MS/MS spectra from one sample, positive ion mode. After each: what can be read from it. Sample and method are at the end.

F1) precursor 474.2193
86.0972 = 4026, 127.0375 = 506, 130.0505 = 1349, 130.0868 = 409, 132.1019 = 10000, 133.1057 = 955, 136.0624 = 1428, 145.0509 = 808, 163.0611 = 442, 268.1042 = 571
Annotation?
Best ion formula, uncertain: C18H36NO13+. Another ion of the same compound would help confirm this. Confidence 0.51. It comes off at 0.4 min.
Peak assignments: 268.1042: C9H18NO8+ | 163.0611: C6H11O5+ | 132.1019: C6H14NO2+ | 130.0868: C6H12NO2+ | 130.0505: C5H8NO3+ | 86.0972: C5H12N+

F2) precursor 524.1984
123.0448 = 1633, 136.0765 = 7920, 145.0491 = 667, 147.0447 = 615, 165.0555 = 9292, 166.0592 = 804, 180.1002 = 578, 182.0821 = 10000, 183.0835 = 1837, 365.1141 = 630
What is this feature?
Small ions: 136.0765 C8H10NO+, 123.0448 C7H7O2+. Possible markers: 136.0765 (tyrosine immonium). No formula scored well. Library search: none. It comes off at 0.4 min.

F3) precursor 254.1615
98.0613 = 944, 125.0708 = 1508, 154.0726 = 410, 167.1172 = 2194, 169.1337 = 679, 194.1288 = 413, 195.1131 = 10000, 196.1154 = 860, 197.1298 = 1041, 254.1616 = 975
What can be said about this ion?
Tentatively Verpacamide A, NC(N)=NCCCC1NC(=O)C2CCCN2C1=O or a related isomer (C11H19N5O2, [M+H]+). Class: Carboxylic acids and derivatives. Confidence 0.57. It comes off at 0.4 min.
Ranked candidates for C11H19N5O2 [M+H]+: Verpacamide A, NC(N)=NCCCC1NC(=O)C2CCCN2C1=O (0.57) | something else (0.43)
Peak assignments: 254.1616: precursor | 197.1298: C10H17N2O2+ (CH3N3 lost) | 195.1131: C10H15N2O2+ (CH5N3 lost) | 194.1288: C10H16N3O+ (CH4N2O lost) | 169.1337: C9H17N2O+ (C2H3N3O lost) | 167.1172: C7H13N5+• | 154.0726: C5H8N5O+ | 125.0708: C6H9N2O+

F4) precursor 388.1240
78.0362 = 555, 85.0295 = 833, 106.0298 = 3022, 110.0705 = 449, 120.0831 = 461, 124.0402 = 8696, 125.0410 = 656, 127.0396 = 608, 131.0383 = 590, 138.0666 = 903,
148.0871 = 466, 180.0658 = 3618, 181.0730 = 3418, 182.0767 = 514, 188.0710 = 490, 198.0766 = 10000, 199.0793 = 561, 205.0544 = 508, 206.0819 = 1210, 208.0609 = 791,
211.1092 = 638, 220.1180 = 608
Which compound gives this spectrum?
Best ion formula, uncertain: C16H22NO10+. Confidence 0.67. It comes off at 0.7 min.
Peak assignments: 220.1180: C9H18NO5+ | 208.0609: C10H10NO4+ | 206.0819: C11H12NO3+ | 198.0766: C9H12NO4+ | 188.0710: C11H10NO2+ | 181.0730: C9H11NO3+• | 180.0658: C9H10NO3+ | 127.0396: C6H7O3+ | 124.0402: C6H6NO2+ | 106.0298: C6H4NO+ | 85.0295: C4H5O2+

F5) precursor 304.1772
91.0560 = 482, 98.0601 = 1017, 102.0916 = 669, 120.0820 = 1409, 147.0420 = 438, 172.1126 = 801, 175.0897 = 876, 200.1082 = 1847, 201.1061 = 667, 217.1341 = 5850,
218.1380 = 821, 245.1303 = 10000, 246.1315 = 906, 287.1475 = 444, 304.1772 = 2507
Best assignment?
Composition C15H22N5O2+; not identified further. Class: Carboxylic acids and derivatives. This scan alone may not settle the call. Confidence 0.98. It comes off at 0.8 min.
Peak assignments: 304.1772: precursor | 217.1341: C13H17N2O+ (C2H5N3O lost) | 200.1082: C13H14NO+ | 172.1126: C12H14N+ | 120.0820: C8H10N+ | 102.0916: C5H12NO+ | 98.0601: C5H8NO+

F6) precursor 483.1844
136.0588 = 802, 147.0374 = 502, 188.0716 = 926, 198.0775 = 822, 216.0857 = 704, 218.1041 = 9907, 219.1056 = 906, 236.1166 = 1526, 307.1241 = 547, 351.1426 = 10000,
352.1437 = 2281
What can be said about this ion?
Ion C19H27N6O9+, likely [M+H]+ of C19H26N6O9; structure open. Confidence 0.86. It comes off at 1.3 min.
Ranked candidates for C19H26N6O9 [M+H]+: O=C(O)CC(NC(=O)CCCCNc1ncnc2c1ncn2C1OC(CO)C(O)C1O)C(=O)O (in silico) (0.13) | something else (0.87)
Peak assignments: 351.1426: C14H19N6O5+ | 236.1166: C12H16N2O3+• | 218.1041: C10H12N5O+ | 188.0716: C11H10NO2+

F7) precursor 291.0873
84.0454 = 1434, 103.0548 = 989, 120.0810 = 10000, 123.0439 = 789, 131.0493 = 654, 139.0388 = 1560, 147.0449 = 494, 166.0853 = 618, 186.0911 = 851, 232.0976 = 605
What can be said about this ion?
Small ions: 120.0810 C8H10N+, 103.0548 C8H7+. Possible markers: 120.0810 (phenylalanine immonium). No formula scored well. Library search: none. It comes off at 1.5 min.

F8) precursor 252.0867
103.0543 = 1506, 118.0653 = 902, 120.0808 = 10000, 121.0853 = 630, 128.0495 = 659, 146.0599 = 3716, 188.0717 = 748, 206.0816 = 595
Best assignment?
Tentatively n-carboxyacetyl-d-phenylalanine, O=C(O)CC(=O)NC(Cc1ccccc1)C(=O)O (C12H13NO5, [M+H]+). Confidence 0.52. It comes off at 3.2 min.
Ranked candidates for C12H13NO5 [M+H]+: n-carboxyacetyl-d-phenylalanine, O=C(O)CC(=O)NC(Cc1ccccc1)C(=O)O (0.52) | something else (0.48)
Peak assignments: 206.0816: C11H12NO3+ (CH2O2 lost) | 188.0717: C11H10NO2+ (CH2O2 + H2O lost) | 146.0599: C9H8NO+ | 128.0495: C9H6N+ | 120.0808: C8H10N+ | 118.0653: C8H8N+ | 103.0543: C8H7+

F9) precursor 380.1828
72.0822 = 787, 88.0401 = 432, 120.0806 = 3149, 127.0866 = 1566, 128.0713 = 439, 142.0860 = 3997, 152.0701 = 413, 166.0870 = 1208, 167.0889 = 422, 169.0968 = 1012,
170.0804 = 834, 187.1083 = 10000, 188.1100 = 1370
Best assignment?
Tentatively Asp-Val-Phe, CC(C)C(NC(=O)C(N)CC(=O)O)C(=O)NC(Cc1ccccc1)C(=O)O or a related isomer (C18H25N3O6, [M+H]+). Class: Polypeptides. Confidence 0.68. It comes off at 3.4 min.
Ranked candidates for C18H25N3O6 [M+H]+: Asp-Val-Phe, CC(C)C(NC(=O)C(N)CC(=O)O)C(=O)NC(Cc1ccccc1)C(=O)O (0.68) | something else (0.32)
Peak assignments: 187.1083: C8H15N2O3+ | 169.0968: C8H13N2O2+ | 166.0870: C9H12NO2+ | 152.0701: C8H10NO2+ | 142.0860: C7H12NO2+ | 128.0713: C6H10NO2+ | 127.0866: C6H11N2O+ | 120.0806: C8H10N+ | 88.0401: C3H6NO2+

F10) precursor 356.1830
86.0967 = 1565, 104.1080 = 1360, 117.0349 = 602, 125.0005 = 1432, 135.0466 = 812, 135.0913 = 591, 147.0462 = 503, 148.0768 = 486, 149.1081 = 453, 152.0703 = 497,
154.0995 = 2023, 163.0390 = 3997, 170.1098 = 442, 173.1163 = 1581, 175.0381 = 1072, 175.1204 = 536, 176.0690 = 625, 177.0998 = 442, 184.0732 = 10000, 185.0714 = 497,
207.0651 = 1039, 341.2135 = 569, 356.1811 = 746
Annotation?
A weak lead: LPC 6:0, C14H30NO7P, [M+H]+. Confidence 0.54. It comes off at 3.4 min.
Peak assignments: 356.1811: precursor | 184.0732: C5H15NO4P+ | 163.0390: C9H7O3+ | 152.0703: C8H10NO2+ | 148.0768: C9H10NO+ | 125.0005: C2H6O4P+ | 104.1080: C5H14NO+ | 86.0967: C5H12N+

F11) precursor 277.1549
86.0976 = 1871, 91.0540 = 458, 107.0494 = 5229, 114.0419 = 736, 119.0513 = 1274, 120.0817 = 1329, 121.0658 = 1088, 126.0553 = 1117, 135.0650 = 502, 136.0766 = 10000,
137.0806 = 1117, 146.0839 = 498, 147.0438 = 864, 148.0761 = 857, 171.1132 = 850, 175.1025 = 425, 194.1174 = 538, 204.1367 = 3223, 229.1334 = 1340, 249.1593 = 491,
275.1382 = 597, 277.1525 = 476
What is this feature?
Tentatively Cyclo(Tyr-Leu), CC(C)CC1NC(=O)C(Cc2ccc(O)cc2)NC1=O or a related isomer (C15H20N2O3, [M+H]+). Class: Carboxylic acids and derivatives. Confidence 0.58. It comes off at 3.5 min.
Ranked candidates for C15H20N2O3 [M+H]+: Cyclo(Tyr-Leu), CC(C)CC1NC(=O)C(Cc2ccc(O)cc2)NC1=O (0.58) | CCC(C)C1NC(=O)C(Cc2ccc(O)cc2)NC1=O (0.16) | something else (0.26)
Peak assignments: 277.1525: precursor | 249.1593: C14H21N2O2+ (CO lost) | 229.1334: C14H17N2O+ (CH4O2 lost) | 194.1174: C11H16NO2+ (C4H5NO lost) | 171.1132: C8H15N2O2+ | 148.0761: C9H10NO+ | 147.0438: C9H7O2+ | 136.0766: C8H10NO+ | 126.0553: C6H8NO2+ | 121.0658: C8H9O+ | 120.0817: C8H10N+ | 107.0494: C7H7O+ | 91.0540: C7H7+ | 86.0976: C5H12N+

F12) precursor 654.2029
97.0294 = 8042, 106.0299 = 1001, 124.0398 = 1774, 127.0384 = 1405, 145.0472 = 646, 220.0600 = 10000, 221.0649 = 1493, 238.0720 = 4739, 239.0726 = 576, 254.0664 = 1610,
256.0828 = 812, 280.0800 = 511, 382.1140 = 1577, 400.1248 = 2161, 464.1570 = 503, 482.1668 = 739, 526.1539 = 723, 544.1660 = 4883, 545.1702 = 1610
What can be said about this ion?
Best ion formula, uncertain: C29H36NO16+. Confidence 0.59. It comes off at 3.5 min.
Peak assignments: 544.1660: C23H30NO14+ | 482.1668: C22H28NO11+ | 464.1570: C22H26NO10+ | 400.1248: C17H22NO10+ | 382.1140: C17H20NO9+ | 256.0828: C11H14NO6+ | 254.0664: C11H12NO6+ | 238.0720: C11H12NO5+ | 220.0600: C11H10NO4+ | 127.0384: C6H7O3+ | 124.0398: C6H6NO2+ | 106.0299: C6H4NO+ | 97.0294: C5H5O2+

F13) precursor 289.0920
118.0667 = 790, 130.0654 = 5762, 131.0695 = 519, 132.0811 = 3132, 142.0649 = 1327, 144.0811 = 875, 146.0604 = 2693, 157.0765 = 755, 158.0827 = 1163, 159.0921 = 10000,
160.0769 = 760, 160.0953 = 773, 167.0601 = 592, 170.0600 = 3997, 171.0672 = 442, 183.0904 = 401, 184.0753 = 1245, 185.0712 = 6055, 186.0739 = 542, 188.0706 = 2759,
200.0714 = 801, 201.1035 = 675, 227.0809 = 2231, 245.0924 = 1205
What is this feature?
Reads as calcium adduct ion (CaC7H20N3O5Na+). Confidence 0.50. It comes off at 3.5 min.

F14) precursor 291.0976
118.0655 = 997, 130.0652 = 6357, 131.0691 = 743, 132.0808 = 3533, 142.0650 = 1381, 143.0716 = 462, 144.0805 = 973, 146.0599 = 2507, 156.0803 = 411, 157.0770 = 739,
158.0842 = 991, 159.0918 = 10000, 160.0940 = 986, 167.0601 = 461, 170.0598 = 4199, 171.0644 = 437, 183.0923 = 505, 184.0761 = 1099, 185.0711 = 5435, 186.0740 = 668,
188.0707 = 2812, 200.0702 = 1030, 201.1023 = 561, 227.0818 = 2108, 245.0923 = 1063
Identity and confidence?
Tentatively Malonyltryptophan, O=C(O)CC(=O)NC(Cc1c[nH]c2ccccc12)C(=O)O (C14H14N2O5, [M+H]+). Class: Carboxylic acids and derivatives. Confidence 0.66. It comes off at 3.6 min.
Ranked candidates for C14H14N2O5 [M+H]+: Malonyltryptophan, O=C(O)CC(=O)NC(Cc1c[nH]c2ccccc12)C(=O)O (0.66) | something else (0.34)
Peak assignments: 245.0923: C13H13N2O3+ (CH2O2 lost) | 227.0818: C13H11N2O2+ (CH2O2 + H2O lost) | 201.1023: C12H13N2O+ (C2H2O4 lost) | 200.0702: C12H10NO2+ (C2H5NO3 lost) | 188.0707: C11H10NO2+ | 185.0711: C11H9N2O+ | 184.0761: C12H10NO+ | 183.0923: C12H11N2+ | 170.0598: C11H8NO+ | 167.0601: C11H7N2+ | 159.0918: C10H11N2+ | 157.0770: C10H9N2+ | 156.0803: C11H10N+ | 146.0599: C9H8NO+ | 144.0805: C10H10N+ | 142.0650: C10H8N+ | 132.0808: C9H10N+ | 130.0652: C9H8N+ | 118.0655: C8H8N+

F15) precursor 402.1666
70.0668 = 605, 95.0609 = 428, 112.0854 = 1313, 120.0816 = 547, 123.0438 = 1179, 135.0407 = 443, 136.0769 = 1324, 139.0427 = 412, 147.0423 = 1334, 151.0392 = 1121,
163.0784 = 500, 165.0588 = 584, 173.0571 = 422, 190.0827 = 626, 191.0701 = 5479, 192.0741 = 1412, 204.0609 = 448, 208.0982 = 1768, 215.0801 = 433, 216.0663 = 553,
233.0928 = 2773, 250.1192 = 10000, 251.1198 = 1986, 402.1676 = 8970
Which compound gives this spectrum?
Ion C20H24N3O6+, likely [M+H]+ of C20H23N3O6; structure open. Confidence 0.78. It comes off at 3.6 min.
Peak assignments: 402.1676: precursor | 250.1192: C12H16N3O3+ | 233.0928: C12H13N2O3+ | 216.0663: C12H10NO3+ | 208.0982: C11H14NO3+ | 191.0701: C11H11O3+ | 190.0827: C6H12N3O4+ | 151.0392: C8H7O3+ | 147.0423: C7H5N3O+• | 136.0769: C8H10NO+ | 135.0407: C3H7N2O4+ | 123.0438: C7H7O2+ | 120.0816: C8H10N+ | 95.0609: C5H7N2+

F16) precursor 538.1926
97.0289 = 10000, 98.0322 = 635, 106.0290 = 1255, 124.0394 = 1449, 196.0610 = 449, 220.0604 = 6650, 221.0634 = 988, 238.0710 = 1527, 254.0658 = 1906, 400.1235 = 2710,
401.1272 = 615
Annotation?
Tentatively O=C(OCC1(O)COC(OC2C(Oc3ccc(CCO)cc3)OC(CO)C(O)C2O)C1O)c1cccnc1 or a related isomer (C25H31NO12, [M+H]+). Class: Organooxygen compounds. Confidence 0.56. It comes off at 3.6 min.
Ranked candidates for C25H31NO12 [M+H]+: O=C(OCC1(O)COC(OC2C(Oc3ccc(CCO)cc3)OC(CO)C(O)C2O)C1O)c1cccnc1 (0.56) | O=C(OCC1(O)COC(OC2C(Oc3ccc(CCO)cc3)OC(CO)C(O)C2O)C1O)c1ccccn1 (0.08) | something else (0.36)
Peak assignments: 400.1235: C17H22NO10+ | 254.0658: C11H12NO6+ | 238.0710: C11H12NO5+ | 220.0604: C11H10NO4+ | 196.0610: C9H10NO4+ | 124.0394: C6H6NO2+ | 106.0290: C6H4NO+ | 97.0289: C5H5O2+

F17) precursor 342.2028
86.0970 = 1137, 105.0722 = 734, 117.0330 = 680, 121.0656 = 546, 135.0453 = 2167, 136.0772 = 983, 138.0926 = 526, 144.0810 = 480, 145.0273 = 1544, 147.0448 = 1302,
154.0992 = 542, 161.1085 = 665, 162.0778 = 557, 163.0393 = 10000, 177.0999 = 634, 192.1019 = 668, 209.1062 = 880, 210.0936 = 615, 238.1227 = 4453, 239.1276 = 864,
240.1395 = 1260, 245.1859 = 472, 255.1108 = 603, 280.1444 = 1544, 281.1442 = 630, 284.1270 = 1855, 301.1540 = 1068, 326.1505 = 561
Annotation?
Best ion formula, uncertain: C16H28N3O5+. Another ion of the same compound would help confirm this. Confidence 0.66. It comes off at 3.7 min.
Peak assignments: 245.1859: C12H25N2O3+ (C4H3NO2 lost) | 192.1019: C11H14NO2+ | 163.0393: C9H7O3+ | 161.1085: C10H13N2+ | 147.0448: C9H7O2+ | 144.0810: C10H10N+ | 138.0926: C8H12NO+ | 135.0453: C8H7O2+ | 121.0656: C8H9O+ | 117.0330: C8H5O+ | 86.0970: C5H12N+

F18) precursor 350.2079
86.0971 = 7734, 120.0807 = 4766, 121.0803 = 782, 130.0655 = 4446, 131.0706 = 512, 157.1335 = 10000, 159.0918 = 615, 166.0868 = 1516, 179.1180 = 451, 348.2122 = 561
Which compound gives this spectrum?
Tentatively Ile-Ala-Phe, CCC(C)C(N)C(=O)NC(C)C(=O)NC(Cc1ccccc1)C(=O)O or a related isomer (C18H27N3O4, [M+H]+). Class: Polypeptides. Confidence 0.69. It comes off at 3.8 min.
Ranked candidates for C18H27N3O4 [M+H]+: Ile-Ala-Phe, CCC(C)C(N)C(=O)NC(C)C(=O)NC(Cc1ccccc1)C(=O)O (0.69) | Leu-Ala-Phe, CC(C)CC(N)C(=O)NC(C)C(=O)NC(Cc1ccccc1)C(=O)O (0.06) | something else (0.25)
Peak assignments: 179.1180: C10H15N2O+ | 166.0868: C9H12NO2+ | 159.0918: C10H11N2+ | 157.1335: C8H17N2O+ | 130.0655: C9H8N+ | 120.0807: C8H10N+ | 86.0971: C5H12N+

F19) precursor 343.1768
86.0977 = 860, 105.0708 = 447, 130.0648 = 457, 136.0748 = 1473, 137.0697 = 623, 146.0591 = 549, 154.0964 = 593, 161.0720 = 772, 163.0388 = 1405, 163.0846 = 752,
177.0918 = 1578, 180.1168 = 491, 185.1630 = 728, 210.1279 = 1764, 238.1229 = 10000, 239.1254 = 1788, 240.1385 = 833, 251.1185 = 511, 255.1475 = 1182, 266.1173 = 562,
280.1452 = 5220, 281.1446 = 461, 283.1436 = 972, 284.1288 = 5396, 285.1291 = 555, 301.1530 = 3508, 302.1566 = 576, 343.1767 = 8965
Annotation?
Best ion formula, uncertain: C18H23N4O3+. Confidence 0.53. It comes off at 3.8 min.
Peak assignments: 343.1767: precursor | 284.1288: C17H18NO3+ (CH5N3 lost) | 280.1452: C17H18N3O+ (CH5NO2 lost) | 266.1173: C17H16NO2+ (CH7N3O lost) | 251.1185: C16H15N2O+ (C2H8N2O2 lost) | 240.1385: C16H18NO+ | 238.1229: C16H16NO+ | 210.1279: C15H16N+ | 177.0918: C11H13O2+ | 163.0388: C9H7O3+ | 161.0720: C9H9N2O+ | 136.0748: C6H8N4+• | 130.0648: C9H8N+ | 105.0708: C8H9+

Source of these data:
Source given for the study: food metagenome
Acquired on: maXis
Study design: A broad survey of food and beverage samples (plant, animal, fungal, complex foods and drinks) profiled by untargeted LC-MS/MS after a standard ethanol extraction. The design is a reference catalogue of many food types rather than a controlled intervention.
Sample: setting: solid material, frozen; food category: food_source_complex; method: C18 reverse phase UHPLC, ESI positive, Bruker maXis impact HD; material: MMs_Peanut_Chocolate_Candies; extract: ethanol-water (19:1)
Project: GFOP - Food - Beverage - Data set 1
